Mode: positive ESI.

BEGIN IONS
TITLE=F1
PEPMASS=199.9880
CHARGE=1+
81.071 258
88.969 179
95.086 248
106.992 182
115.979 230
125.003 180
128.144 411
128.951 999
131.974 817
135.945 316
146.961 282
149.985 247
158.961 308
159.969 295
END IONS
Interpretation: Reads as inorganic or metal-containing ion. It comes off at 4.3 min.

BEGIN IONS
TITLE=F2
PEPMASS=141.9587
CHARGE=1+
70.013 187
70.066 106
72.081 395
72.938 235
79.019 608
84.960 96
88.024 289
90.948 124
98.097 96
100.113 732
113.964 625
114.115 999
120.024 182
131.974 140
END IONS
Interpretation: Likely iron adduct ion: FeC3H4NO2+. This scan alone may not settle the call. It comes off at 4.3 min.

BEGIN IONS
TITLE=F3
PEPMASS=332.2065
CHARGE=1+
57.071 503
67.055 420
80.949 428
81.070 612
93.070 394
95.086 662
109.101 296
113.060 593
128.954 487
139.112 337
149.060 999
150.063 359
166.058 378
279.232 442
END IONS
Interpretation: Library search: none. No confident formula. Fragments with one fitting formula: 139.112 C9H15O+, 113.060 C6H9O2+, 109.101 C8H13+, 95.086 C7H11+, 93.070 C7H9+, 81.070 C6H9+. It comes off at 4.3 min.

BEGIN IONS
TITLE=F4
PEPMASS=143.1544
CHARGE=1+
62.930 116
70.013 96
72.081 456 C4H10N+
79.019 461
84.960 373
85.077 82 C4H9N2+
88.024 210
98.097 129 C6H12N+
100.113 999 C6H14N+
103.956 205
114.115 819
120.024 130
121.966 867
143.154 131 precursor
END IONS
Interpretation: C8H19N2+; most likely C8H18N2 as [M+H]+. No structure assigned. It comes off at 4.3 min.

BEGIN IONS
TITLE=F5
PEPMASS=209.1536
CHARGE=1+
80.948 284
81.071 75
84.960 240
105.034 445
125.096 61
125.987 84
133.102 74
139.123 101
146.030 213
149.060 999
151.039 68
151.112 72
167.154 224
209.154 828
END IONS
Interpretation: Ion formula probably C13H21O2+. Some main peaks are unassigned, so the spectrum may be mixed. It comes off at 4.3 min.

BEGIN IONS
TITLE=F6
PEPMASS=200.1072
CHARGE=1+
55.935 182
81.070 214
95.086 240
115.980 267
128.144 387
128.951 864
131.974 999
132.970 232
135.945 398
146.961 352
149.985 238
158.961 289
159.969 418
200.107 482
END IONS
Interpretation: Ion formula probably C13H14NO+. This spectrum alone may not be enough to confirm it. Some main peaks are unassigned, so the spectrum may be mixed. It comes off at 4.4 min.

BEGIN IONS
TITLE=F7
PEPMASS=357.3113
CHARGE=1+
85.102 160 C6H13+
90.977 416
95.086 175 C7H11+
107.086 177 C8H11+
125.096 128 C8H13O+
151.112 125 C10H15O+
165.127 237 C11H17O+
170.118 261 C9H16NO2+
220.934 219
277.216 999
278.220 180
279.233 160 C18H31O2+
294.243 475 C18H32NO2+
295.227 410
END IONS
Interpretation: Ion formula probably C20H41N2O3+. This ion alone may not settle the call. It comes off at 4.4 min.

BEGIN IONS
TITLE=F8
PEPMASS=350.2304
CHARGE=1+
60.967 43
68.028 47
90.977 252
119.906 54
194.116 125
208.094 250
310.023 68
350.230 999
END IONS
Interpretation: Ion formula C18H33NNaO4+; adduct and structure open. This scan alone may not settle the call. It comes off at 4.4 min.

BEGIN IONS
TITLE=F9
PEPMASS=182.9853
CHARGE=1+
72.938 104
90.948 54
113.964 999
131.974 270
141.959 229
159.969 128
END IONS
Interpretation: Reads as inorganic or metal-containing ion. It comes off at 4.4 min.

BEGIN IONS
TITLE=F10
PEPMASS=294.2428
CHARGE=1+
57.071 659 C4H9+
67.055 546 C5H7+
69.071 349 C5H9+
80.948 392
81.070 536 C6H9+
90.977 999
93.071 347 C7H9+
95.086 482 C7H11+
107.086 404 C8H11+
109.102 448 C8H13+
127.112 387 C8H15O+
135.117 432 C10H15+
277.217 601 C18H29O2+
279.232 397
END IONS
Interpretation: Ion formula probably C18H32NO2+. It comes off at 4.4 min.

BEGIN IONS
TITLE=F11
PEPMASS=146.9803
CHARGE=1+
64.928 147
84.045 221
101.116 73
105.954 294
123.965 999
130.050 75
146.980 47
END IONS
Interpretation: Reads as inorganic or metal-containing ion. It comes off at 4.4 min.

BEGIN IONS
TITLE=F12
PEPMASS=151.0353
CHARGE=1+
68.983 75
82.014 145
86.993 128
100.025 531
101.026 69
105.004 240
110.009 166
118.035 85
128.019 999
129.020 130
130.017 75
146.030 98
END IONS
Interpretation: Likely magnesium adduct ion: MgC5H7N2O2+. It comes off at 4.4 min.

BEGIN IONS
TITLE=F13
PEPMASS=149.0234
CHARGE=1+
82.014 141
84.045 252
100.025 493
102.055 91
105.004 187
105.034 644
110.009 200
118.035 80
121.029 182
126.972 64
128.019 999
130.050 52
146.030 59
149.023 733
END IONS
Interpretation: Ion formula C8H5O3+; adduct and structure open. It comes off at 4.4 min.

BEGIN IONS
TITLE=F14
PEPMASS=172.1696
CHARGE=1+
67.055 512 C5H7+
86.097 107 C5H12N+
88.076 172 C4H10NO+
95.086 87 C7H11+
100.113 806 C6H14N+
109.102 999 C8H13+
110.105 98
113.108 89
128.144 139 C8H18N+
142.146 283
148.977 97
150.014 107
155.107 170
172.170 788 precursor
END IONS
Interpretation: C10H22NO+; most likely C10H21NO as [M+H]+. No structure assigned. It comes off at 4.5 min.

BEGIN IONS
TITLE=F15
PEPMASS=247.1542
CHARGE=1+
57.071 183 C4H9+
71.013 242 C3H3O2+
89.024 999 C3H5O3+
124.087 252
145.086 86 C7H13O3+
END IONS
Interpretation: Tentatively dibutyl (s)-malate, CCCCOC(=O)CC(O)C(=O)OCCCC (C12H22O5, [M+H]+). Class: Hydroxy acids and derivatives. It comes off at 4.5 min.
Ranked candidates for C12H22O5 [M+H]+: dibutyl (s)-malate, CCCCOC(=O)CC(O)C(=O)OCCCC (0.67); something else (0.33)

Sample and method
Sample origin: Homo sapiens
Acquired on: Q Exactive
Study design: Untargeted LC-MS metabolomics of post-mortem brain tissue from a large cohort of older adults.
This injection: material: brain tissue
Study: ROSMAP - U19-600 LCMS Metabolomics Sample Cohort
Keywords: brain
